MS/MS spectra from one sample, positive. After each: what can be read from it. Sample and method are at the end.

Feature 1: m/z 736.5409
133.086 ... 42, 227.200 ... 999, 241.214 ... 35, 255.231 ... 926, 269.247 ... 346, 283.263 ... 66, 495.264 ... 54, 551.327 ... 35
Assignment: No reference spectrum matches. Formula: undetermined. Retention 531 s.

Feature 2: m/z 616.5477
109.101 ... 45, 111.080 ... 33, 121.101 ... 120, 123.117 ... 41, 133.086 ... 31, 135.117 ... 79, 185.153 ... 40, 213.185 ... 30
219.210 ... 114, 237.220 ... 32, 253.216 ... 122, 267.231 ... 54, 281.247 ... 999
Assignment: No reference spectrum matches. Formula: undetermined. By mass alone: 135.117 C10H15+. Retention 533 s.

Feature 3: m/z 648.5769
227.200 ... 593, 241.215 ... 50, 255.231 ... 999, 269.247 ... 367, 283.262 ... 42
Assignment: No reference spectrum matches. Formula: undetermined. Retention 534 s.

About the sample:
The study covers: Homo sapiens, Felis catus
Mass spectrometer: qExactive
Study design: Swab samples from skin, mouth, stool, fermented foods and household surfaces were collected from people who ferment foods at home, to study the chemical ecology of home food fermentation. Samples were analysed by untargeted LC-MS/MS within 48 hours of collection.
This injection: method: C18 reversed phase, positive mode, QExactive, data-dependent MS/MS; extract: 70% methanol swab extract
Data set: Fermentation Festival Samples GNPS
